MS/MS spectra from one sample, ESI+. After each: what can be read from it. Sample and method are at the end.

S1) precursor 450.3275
strong (>30%): 415.303 414.301 [C26H40NO3+ (2 H2O lost)] 339.268 [C24H35O+] 321.259 [C24H33+] 215.179 [C16H23+] 201.164 [C15H21+] 175.149 [C13H19+] 161.134 [C12H17+] 158.081 [C7H12NO3+ (piece *C(C)CCC(=O)NCC(=O)O)] 147.118 [C11H15+]
Interpretation: [M+H]+ of C26H43NO5, probably Glycoursodeoxycholic acid, CC(CCC(=O)NCC(=O)O)C1CCC2C3C(O)CC4CC(O)CCC4(C)C3CCC12C. Class: Steroids and steroid derivatives. RT 5.5 min.
Candidates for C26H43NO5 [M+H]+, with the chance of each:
Glycoursodeoxycholic acid, CC(CCC(=O)NCC(=O)O)C1CCC2C3C(O)CC4CC(O)CCC4(C)C3CCC12C: 0.82
glycodeoxycholic acid, CC(CCC(=O)NCC(=O)O)C1CCC2C3CCC4CC(O)CCC4(C)C3CC(O)C12C: 0.03
other: 0.15

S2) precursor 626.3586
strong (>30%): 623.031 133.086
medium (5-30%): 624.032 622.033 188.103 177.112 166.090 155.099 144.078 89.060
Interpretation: Ion formula probably C33H48N5O7+. This ion alone may not settle the call. RT 4.2 min.

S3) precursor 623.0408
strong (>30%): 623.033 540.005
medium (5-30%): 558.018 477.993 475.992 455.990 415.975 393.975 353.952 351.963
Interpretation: Reads as inorganic or metal-containing ion. This scan alone may not settle the call. RT 10.2 min.

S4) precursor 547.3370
strong (>30%): 177.113 133.086 124.081 102.068 89.060 [C4H9O2+ (piece *CCOCCO)]
medium (5-30%): 221.139 166.089 155.099 146.094 144.077
Interpretation: [M+H]+ of C24H50O13, probably dodecaethylene glycol, OCCOCCOCCOCCOCCOCCOCCOCCOCCOCCOCCOCCO. RT 5.0 min.
Candidates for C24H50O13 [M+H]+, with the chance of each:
dodecaethylene glycol, OCCOCCOCCOCCOCCOCCOCCOCCOCCOCCOCCOCCO: 0.81
other: 0.19

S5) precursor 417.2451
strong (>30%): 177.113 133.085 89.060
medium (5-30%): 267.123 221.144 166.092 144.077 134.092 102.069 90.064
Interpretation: Reads as magnesium adduct ion (MgC13H37N4O9+). RT 3.9 min.

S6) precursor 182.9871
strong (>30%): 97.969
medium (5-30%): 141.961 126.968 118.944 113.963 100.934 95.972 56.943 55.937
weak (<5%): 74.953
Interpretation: Reads as inorganic or metal-containing ion. RT 1.3 min.

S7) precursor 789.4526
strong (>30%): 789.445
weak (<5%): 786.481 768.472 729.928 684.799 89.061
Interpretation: Ion formula probably C34H70NaO18+. This scan alone may not settle the call. RT 3.8 min.

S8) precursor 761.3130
strong (>30%): 475.170 299.138
medium (5-30%): 477.174 476.174 457.164 300.145 [C14H22NO6+] 287.140 241.130 166.093 144.078
Interpretation: Tentatively Bilirubin glucuronide, C=CC1=C(C)C(=Cc2[nH]c(Cc3[nH]c(C=C4NC(=O)C(C)=C4C=C)c(C)c3CCC(=O)O)c(CCC(=O)OC3OC(C(=O)O)C(O)C(O)C3O)c2C)NC1=O or a related isomer (C39H44N4O12, [M+H]+). Class: Tetrapyrroles and derivatives. RT 5.8 min.
Candidates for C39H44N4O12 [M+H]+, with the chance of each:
Bilirubin glucuronide, C=CC1=C(C)C(=Cc2[nH]c(Cc3[nH]c(C=C4NC(=O)C(C)=C4C=C)c(C)c3CCC(=O)O)c(CCC(=O)OC3OC(C(=O)O)C(O)C(O)C3O)c2C)NC1=O: 0.23
mono(glucosyluronic acid)bilirubin, C=CC1=C(C)C(=Cc2[nH]c(Cc3[nH]c(C=C4NC(=O)C(C)=C4C=C)c(C)c3CCC(=O)OC3OC(C(=O)O)C(O)C(O)C3O)c(CCC(=O)O)c2C)NC1=O: 0.21
C=CC1=C(C)C(=Cc2[nH]c(Cc3[nH]c(C=C4NC(=O)C(C)=C4C=C)c(C)c3CCC(=O)O)c(CCC(=O)OC3C(O)C(O)OC(C(=O)O)C3O)c2C)NC1=O: 0.03
C=CC1=C(C)C(=Cc2[nH]c(Cc3[nH]c(C=C4NC(=O)C(C)=C4C=C)c(C)c3CCC(=O)O)c(CCC(=O)OC3C(O)OC(C(=O)O)C(O)C3O)c2C)NC1=O: 0.03
other: 0.50

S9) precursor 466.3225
strong (>30%): 412.284 [C26H38NO3+ (3 H2O lost)] 338.256 337.253 [C24H33O+] 319.242 [C24H31+] 227.143 [C16H19O+] 213.164 [C16H21+] 209.133 [C16H17+] 199.148 [C15H19+] 158.082 [C7H12NO3+ (piece *C(C)CCC(=O)NCC(=O)O)]
medium (5-30%): 413.288
Interpretation: [M+H]+ of C26H43NO6, probably glycocholic acid, CC(CCC(=O)NCC(=O)O)C1CCC2C3C(O)CC4CC(O)CCC4(C)C3CC(O)C12C. RT 5.0 min.
Candidates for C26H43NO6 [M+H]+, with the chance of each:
glycocholic acid, CC(CCC(=O)NCC(=O)O)C1CCC2C3C(O)CC4CC(O)CCC4(C)C3CC(O)C12C: 0.89
other: 0.11

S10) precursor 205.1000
strong (>30%): 143.073 130.065 [C9H8N+ (C2H5NO2 lost)] 118.065 [C8H8N+ (C3H5NO2 lost)] 115.055 [C9H7+ (C2H6N2O2 lost)]
medium (5-30%): 146.061 [C9H8NO+ (C2H5NO lost)] 144.081 142.065 [C10H8N+ (CH5NO2 lost)] 132.080 [C9H10N+ (C2H3NO2 lost)] 117.059 91.055 [C7H7+]
Interpretation: Tentatively Tryptophan, NC(Cc1c[nH]c2ccccc12)C(=O)O (C11H12N2O2, [M+H]+). RT 2.5 min.
Candidates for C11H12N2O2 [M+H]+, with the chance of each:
Tryptophan, NC(Cc1c[nH]c2ccccc12)C(=O)O: 0.51
other: 0.49

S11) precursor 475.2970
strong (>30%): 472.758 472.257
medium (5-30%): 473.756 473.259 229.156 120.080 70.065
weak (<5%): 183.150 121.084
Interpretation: C25H39N4O5+; most likely C25H38N4O5 as [M+H]+. No structure assigned. Much of the strong signal is not assigned to this ion. RT 4.0 min.

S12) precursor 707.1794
strong (>30%): 707.170
medium (5-30%): 295.148 226.952 200.955 197.078 177.089 [C9H14NaO2+] 158.964
weak (<5%): 235.135 [C14H19O3+] 233.076 [C11H14NaO4+] 223.090
Interpretation: The ion is C30H36NaO18+. This ion alone may not settle the call. RT 10.0 min.

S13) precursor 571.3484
strong (>30%): 177.113 144.077 133.086 124.081 102.068 89.060 [C4H9O2+]
medium (5-30%): 210.116 166.089 146.094 80.056
Interpretation: Ion formula probably C30H51O10+. This scan alone may not settle the call. RT 5.2 min.
Candidates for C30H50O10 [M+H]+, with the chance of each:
CC(CCC(=O)O)C1CCC2C3C(O)CC4CC(OC5OC(CO)C(O)C(O)C5O)CCC4(C)C3CC(O)C12C: 0.29
other: 0.71

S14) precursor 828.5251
strong (>30%): 828.514 [C36H78NO19+ (precursor)] 644.010 177.111 133.086
medium (5-30%): 811.479 209.081 [C11H13O4+]
Interpretation: Ion formula probably C36H78NO19+. This scan alone may not settle the call. RT 3.9 min.
Candidates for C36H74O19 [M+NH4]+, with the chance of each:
OCCOCCOCCOCCOCCOCCOCCOCCOCCOCCOCCOCCOCCOCCOCCOCCOCCOCCO: 0.40
other: 0.60

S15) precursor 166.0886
strong (>30%): 120.081 [C8H10N+ (CH2O2 lost)] 103.055 [C8H7+ (CH5NO2 lost)] 77.039 [C6H5+ (C3H7NO2 lost)]
medium (5-30%): 105.045 104.058 95.049 [C6H7O+ (C3H5NO lost)] 91.055 [C7H7+ (C2H5NO2 lost)] 79.055 [C6H7+ (C3H5NO2 lost)]
weak (<5%): 102.046 93.069 [C7H9+ (C2H3NO2 lost)]
Interpretation: Tentatively Phenylalanine, NC(Cc1ccccc1)C(=O)O (C9H11NO2, [M+H]+). RT 1.0 min.
Candidates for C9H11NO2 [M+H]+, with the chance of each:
Phenylalanine, NC(Cc1ccccc1)C(=O)O: 0.67
other: 0.33

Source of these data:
Sample origin: Homo sapiens
Instrument: maXis
Material: feces
Clinical group: ulcerative colitis
Project: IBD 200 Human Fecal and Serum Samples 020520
Keywords: human, fecal, IBD
MassIVE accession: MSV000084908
